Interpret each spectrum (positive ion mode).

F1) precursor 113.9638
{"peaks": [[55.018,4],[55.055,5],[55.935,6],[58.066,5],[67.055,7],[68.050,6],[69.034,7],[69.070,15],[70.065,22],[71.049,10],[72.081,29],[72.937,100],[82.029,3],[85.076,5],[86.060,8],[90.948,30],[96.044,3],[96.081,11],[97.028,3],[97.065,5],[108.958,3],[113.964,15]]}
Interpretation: Likely iron adduct ion: FeC2H4NO+. Estimated probability 0.97. Eluted at 26 s.

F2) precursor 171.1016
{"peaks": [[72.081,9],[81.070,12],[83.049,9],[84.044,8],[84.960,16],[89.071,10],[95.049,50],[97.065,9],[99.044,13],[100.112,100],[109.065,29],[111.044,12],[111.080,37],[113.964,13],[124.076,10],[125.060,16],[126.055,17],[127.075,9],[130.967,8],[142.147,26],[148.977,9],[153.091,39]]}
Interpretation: C9H15O3+; most likely C9H14O3 as [M+H]+. No structure assigned. Estimated probability 0.91. Eluted at 26 s.
Fragment ions: 153.091 = C9H13O2+ (H2O lost); 127.075 = C7H11O2+ (C2H4O lost); 125.060 = C7H9O2+ (C2H6O lost); 111.080 = C7H11O+ (C2H4O2 lost); 111.044 = C6H7O2+ (C3H8O lost); 109.065 = C7H9O+ (C2H6O2 lost); 99.044 = C5H7O2+ (C4H8O lost); 97.065 = C6H9O+ (C3H6O2 lost); 95.049 = C6H7O+ (C3H8O2 lost); 83.049 = C5H7O+ (C4H8O2 lost); 81.070 = C6H9+ (C3H6O3 lost)
Possible structures for C9H14O3 [M+H]+ (probability): 4-hydroxybut-2-enyl 2-methylbut-2-enoate, CC=C(C)C(=O)OCC=CCO, p=11%; 4-hydroxybut-2-enyl 3-methylbut-2-enoate, CC(C)=CC(=O)OCC=CCO, p=5%; not listed, p=84%

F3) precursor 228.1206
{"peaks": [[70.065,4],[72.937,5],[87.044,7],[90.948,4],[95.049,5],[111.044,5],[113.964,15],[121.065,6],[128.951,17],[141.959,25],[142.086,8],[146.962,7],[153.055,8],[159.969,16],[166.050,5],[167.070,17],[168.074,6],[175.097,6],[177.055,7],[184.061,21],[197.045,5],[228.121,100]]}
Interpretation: Ion formula C9H19NNaO4+; adduct and structure open. This ion alone may not settle the call. Eluted at 26 s.

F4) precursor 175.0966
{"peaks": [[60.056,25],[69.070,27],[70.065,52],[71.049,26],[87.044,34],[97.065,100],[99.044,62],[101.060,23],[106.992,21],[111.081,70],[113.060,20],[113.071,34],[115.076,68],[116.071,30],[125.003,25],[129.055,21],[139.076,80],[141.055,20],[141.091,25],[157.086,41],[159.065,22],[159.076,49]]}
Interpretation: Precursor loses H2O to 157.086, 2 H2O to 139.076, C2H4O2 to 115.076, CH2O2 + H2O to 111.081. Low-mass fragments fit 159.076 C6H11N2O3+, 159.065 C7H11O4+, 157.086 C8H13O3+, 141.091 C8H13O2+, 129.055 C6H9O3+, 116.071 C5H10NO2+, 115.076 C6H11O2+, 113.071 C5H9N2O+, 113.060 C6H9O2+, 111.081 C7H11O+, 101.060 C5H9O2+, 99.044 C5H7O2+, 97.065 C6H9O+, 87.044 C4H7O2+, 71.049 C4H7O+, 70.065 C4H8N+, 69.070 C5H9+. No confident formula. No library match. Eluted at 26 s.

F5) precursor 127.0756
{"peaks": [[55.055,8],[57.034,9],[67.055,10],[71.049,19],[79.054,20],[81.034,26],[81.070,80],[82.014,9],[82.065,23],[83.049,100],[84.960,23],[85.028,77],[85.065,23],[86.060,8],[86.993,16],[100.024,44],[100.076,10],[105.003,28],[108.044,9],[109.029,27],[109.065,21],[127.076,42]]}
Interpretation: C7H11O2+; most likely C7H10O2 as [M+H]+. No structure assigned. Estimated probability 0.81. Eluted at 27 s.
Fragment ions: 127.076 = C7H11O2+ precursor; 109.065 = C7H9O+ (H2O lost); 85.065 = C5H9O+ (C2H2O lost); 85.028 = C4H5O2+ (C3H6 lost); 83.049 = C5H7O+ (C2H4O lost); 81.070 = C6H9+ (CH2O2 lost); 81.034 = C5H5O+ (C2H6O lost); 79.054 = C6H7+ (CH4O2 lost); 71.049 = C4H7O+ (C3H4O lost); 67.055 = C5H7+ (C2H4O2 lost); 57.034 = C3H5O+ (C4H6O lost); 55.055 = C4H7+ (C3H4O2 lost)

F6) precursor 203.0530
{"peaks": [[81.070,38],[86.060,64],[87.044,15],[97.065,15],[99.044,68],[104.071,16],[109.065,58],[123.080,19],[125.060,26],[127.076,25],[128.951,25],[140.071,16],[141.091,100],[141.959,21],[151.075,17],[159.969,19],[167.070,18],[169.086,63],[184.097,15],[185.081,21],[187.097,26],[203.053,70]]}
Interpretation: Low-mass fragments fit 99.044 C5H7O2+, 87.044 C4H7O2+. No confident formula. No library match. Eluted at 27 s.

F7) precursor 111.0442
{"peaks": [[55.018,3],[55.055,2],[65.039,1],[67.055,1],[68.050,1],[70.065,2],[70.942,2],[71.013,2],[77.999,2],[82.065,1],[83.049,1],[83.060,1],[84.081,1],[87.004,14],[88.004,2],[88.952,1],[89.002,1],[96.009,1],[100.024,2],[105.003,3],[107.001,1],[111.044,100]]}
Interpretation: Low-mass fragments fit 83.049 C5H7O+, 71.013 C3H3O2+, 67.055 C5H7+, 65.039 C5H5+, 55.055 C4H7+, 55.018 C3H3O+. No confident formula. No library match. Eluted at 30 s.

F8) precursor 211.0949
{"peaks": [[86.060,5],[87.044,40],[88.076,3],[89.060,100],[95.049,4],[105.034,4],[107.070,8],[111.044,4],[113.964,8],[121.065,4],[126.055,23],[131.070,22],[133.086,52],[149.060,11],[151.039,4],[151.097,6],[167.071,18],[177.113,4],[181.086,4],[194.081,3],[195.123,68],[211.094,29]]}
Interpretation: Low-mass fragments fit 167.071 C9H11O3+, 133.086 C6H13O3+, 131.070 C6H11O3+, 107.070 C4H11O3+, 89.060 C4H9O2+, 87.044 C4H7O2+, 86.060 C4H8NO+. No confident formula. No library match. Eluted at 31 s.

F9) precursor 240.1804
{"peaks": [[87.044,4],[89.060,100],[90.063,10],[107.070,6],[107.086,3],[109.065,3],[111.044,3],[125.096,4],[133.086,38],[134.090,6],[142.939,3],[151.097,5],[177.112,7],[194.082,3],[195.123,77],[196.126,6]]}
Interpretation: Likely 3,6,9,12-Tetraoxatetradecan-1-ol, CCOCCOCCOCCOCCO (C10H22O5, [M+NH4]+). Likely class: Organooxygen compounds. Estimated probability 0.72. Eluted at 31 s.
Fragment ions: 195.123 = C8H19O5+ (C2H7N lost); 177.112 = C8H17O4+ (C2H9NO lost); 151.097 = C6H15O4+ (*OCCOCCOCCO); 125.096 = C8H13O+; 107.070 = C4H11O3+ (*OCCOCCO); 89.060 = C4H9O2+
Possible structures for C10H22O5 [M+NH4]+ (probability): 3,6,9,12-Tetraoxatetradecan-1-ol, CCOCCOCCOCCOCCO, p=72%; not listed, p=28%

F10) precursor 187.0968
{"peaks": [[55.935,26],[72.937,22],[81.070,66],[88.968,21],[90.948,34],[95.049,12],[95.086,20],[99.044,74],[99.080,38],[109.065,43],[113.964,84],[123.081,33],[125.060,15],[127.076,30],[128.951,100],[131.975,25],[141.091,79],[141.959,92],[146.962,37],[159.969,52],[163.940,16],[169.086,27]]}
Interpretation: Best ion formula, uncertain: C9H15O4+. A better scan would help confirm this. Some main peaks are unassigned, so the spectrum may be mixed. Eluted at 31 s.

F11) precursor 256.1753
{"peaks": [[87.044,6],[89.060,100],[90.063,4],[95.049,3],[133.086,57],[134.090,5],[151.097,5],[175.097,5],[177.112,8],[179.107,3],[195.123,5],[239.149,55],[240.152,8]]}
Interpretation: Likely pentaethylene glycol, OCCOCCOCCOCCOCCO (C10H22O6, [M+NH4]+). Likely class: Organooxygen compounds. Estimated probability 0.89. Eluted at 33 s.
Fragment ions: 239.149 = C10H23O6+ (NH3 lost); 195.123 = C8H19O5+ (*OCCOCCOCCOCCO); 177.112 = C8H17O4+ (*CCOCCOCCOCCO); 175.097 = C8H15O4+ (C2H11NO2 lost); 151.097 = C6H15O4+ (*OCCOCCOCCO); 133.086 = C6H13O3+ (*CCOCCOCCO); 89.060 = C4H9O2+ (*CCOCCO); 87.044 = C4H7O2+
Possible structures for C10H22O6 [M+NH4]+ (probability): pentaethylene glycol, OCCOCCOCCOCCOCCO, p=89%; not listed, p=11%

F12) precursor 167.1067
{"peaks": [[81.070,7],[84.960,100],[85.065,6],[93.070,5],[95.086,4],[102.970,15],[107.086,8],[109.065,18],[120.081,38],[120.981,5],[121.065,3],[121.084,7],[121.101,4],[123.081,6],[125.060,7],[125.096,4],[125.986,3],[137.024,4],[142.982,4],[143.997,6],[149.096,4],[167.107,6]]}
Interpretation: Low-mass fragments fit 125.060 C7H9O2+, 123.081 C8H11O+, 120.081 C8H10N+, 109.065 C7H9O+, 107.086 C8H11+, 85.065 C5H9O+, 81.070 C6H9+. No confident formula. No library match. Eluted at 34 s.

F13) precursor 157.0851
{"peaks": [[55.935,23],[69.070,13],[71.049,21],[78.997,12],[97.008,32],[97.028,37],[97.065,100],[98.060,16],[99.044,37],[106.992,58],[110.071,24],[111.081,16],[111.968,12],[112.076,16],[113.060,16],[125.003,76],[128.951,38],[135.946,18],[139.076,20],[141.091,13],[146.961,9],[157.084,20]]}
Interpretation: Precursor loses H2O to 139.076, CH2O2 to 111.081, C2H4O2 to 97.065. Low-mass fragments fit 141.091 C8H13O2+, 139.076 C8H11O2+, 113.060 C6H9O2+, 112.076 C6H10NO+, 111.081 C7H11O+, 110.071 C5H8N3+, 99.044 C5H7O2+, 98.060 C5H8NO+, 97.065 C6H9O+, 97.028 C5H5O2+, 71.049 C4H7O+, 69.070 C5H9+. No confident formula. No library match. Eluted at 35 s.

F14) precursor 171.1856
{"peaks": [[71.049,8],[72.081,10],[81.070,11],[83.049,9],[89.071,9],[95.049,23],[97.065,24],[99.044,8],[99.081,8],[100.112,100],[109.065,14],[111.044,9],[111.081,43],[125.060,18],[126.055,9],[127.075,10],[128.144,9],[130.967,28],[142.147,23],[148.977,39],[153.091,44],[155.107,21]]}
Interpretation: Best ion formula, uncertain: C10H23N2+. A better scan would help confirm this. Some main peaks are unassigned, so the spectrum may be mixed. Eluted at 36 s.

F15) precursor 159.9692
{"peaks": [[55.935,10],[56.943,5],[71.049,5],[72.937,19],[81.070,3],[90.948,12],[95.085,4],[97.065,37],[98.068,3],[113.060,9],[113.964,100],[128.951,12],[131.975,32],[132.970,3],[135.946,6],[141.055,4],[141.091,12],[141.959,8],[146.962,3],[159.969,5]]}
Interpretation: Reads as inorganic or metal-containing ion. Estimated probability 0.80. Eluted at 39 s.

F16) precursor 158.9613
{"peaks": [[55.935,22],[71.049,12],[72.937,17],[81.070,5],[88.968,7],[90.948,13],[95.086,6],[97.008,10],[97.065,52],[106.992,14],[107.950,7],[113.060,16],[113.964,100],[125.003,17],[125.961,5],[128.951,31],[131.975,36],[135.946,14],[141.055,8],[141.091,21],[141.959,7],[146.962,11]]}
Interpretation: Reads as inorganic or metal-containing ion. Estimated probability 0.80. Eluted at 40 s.

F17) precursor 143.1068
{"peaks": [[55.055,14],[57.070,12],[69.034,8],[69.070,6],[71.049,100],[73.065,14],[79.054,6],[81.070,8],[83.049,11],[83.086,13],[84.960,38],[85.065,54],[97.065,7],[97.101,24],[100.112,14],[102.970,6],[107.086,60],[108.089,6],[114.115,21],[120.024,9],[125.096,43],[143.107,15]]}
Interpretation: C8H15O2+; most likely C8H14O2 as [M+H]+. No structure assigned. Estimated probability 0.88. Eluted at 42 s.
Fragment ions: 143.107 = C8H15O2+ precursor; 125.096 = C8H13O+ (H2O lost); 107.086 = C8H11+ (2 H2O lost); 97.101 = C7H13+ (CH2O2 lost); 97.065 = C6H9O+ (C2H6O lost); 85.065 = C5H9O+ (C3H6O lost); 83.086 = C6H11+ (C2H4O2 lost); 83.049 = C5H7O+ (C3H8O lost); 81.070 = C6H9+ (C2H6O2 lost); 79.054 = C6H7+ (C2H8O2 lost); 73.065 = C4H9O+ (C4H6O lost); 71.049 = C4H7O+ (C4H8O lost); 69.070 = C5H9+ (C3H6O2 lost); 69.034 = C4H5O+ (C4H10O lost); 57.070 = C4H9+ (C4H6O2 lost); 55.055 = C4H7+ (C4H8O2 lost)

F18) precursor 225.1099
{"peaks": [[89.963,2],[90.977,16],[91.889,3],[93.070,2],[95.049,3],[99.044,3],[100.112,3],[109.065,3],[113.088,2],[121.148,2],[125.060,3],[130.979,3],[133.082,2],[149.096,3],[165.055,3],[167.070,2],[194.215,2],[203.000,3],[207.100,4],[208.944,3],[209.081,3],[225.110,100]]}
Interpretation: Best ion formula, uncertain: C10H18NaO4+. The call may need more than this one scan. Eluted at 43 s.

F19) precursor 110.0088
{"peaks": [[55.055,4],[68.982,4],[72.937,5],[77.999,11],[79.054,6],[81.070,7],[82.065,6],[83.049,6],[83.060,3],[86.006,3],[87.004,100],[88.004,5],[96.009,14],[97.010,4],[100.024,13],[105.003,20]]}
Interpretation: Likely magnesium adduct ion: MgC3H4NO2+. Estimated probability 0.94. Eluted at 44 s.

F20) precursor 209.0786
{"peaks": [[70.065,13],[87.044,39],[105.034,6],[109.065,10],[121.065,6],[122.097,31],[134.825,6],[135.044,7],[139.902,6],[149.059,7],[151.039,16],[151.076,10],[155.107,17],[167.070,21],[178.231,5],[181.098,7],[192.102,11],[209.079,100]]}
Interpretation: Low-mass fragments fit 167.070 C9H11O3+, 109.065 C7H9O+, 87.044 C4H7O2+, 70.065 C4H8N+. No confident formula. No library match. Eluted at 48 s.

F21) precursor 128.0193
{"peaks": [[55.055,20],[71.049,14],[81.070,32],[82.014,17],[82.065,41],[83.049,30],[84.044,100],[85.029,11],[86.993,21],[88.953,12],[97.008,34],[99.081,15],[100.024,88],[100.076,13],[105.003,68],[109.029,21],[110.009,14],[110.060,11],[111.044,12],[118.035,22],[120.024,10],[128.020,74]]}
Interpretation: Likely magnesium adduct ion: MgC3H6NO3+. A better scan would help confirm this. Estimated probability 0.78. Eluted at 48 s.

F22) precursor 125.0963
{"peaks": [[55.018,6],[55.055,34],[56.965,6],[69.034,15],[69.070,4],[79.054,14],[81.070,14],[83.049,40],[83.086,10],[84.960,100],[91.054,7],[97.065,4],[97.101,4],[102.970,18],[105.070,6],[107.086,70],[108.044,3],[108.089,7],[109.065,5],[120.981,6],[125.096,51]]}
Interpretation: C8H13O+; most likely C8H12O as [M+H]+. No structure assigned. Estimated probability 0.77. Eluted at 53 s.
Fragment ions: 125.096 = C8H13O+ precursor; 109.065 = C7H9O+ (CH4 lost); 107.086 = C8H11+ (H2O lost); 97.101 = C7H13+ (CO lost); 97.065 = C6H9O+ (C2H4 lost); 91.054 = C7H7+ (CH6O lost); 83.086 = C6H11+ (C2H2O lost); 83.049 = C5H7O+ (C3H6 lost); 81.070 = C6H9+ (C2H4O lost); 79.054 = C6H7+ (C2H6O lost); 69.070 = C5H9+ (C3H4O lost); 69.034 = C4H5O+ (C4H8 lost); 55.055 = C4H7+ (C4H6O lost); 55.018 = C3H3O+ (C5H10 lost)
Possible structures for C8H12O [M+H]+ (probability): 3,5-Dimethyl-2-cyclohexen-1-one, CC1=CC(=O)CC(C)C1, p=4%; 3,4-dimethylcyclohex-2-en-1-one, CC1=CC(=O)CCC1C, p=4%; 2,5-dimethylcyclohex-2-en-1-one, CC1=CCC(C)CC1=O, p=4%; not listed, p=88%

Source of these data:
Organism: Homo sapiens
Acquired on: Q Exactive
Preparation in this study: Swab extracts dissolved in methanol:water (50:50); 5 ul injection; Q Exactive Thermo mass spectrometer, LC-MS/MS.
Study design: Pilot test of skin swab samples from people analysed by untargeted LC-MS/MS.
Method: Q Exactive, LC-MS/MS
Extract: methanol:water (50:50)
Material: skin swab
Study: CMI Loreal pilot swab samples test
Keywords: skin
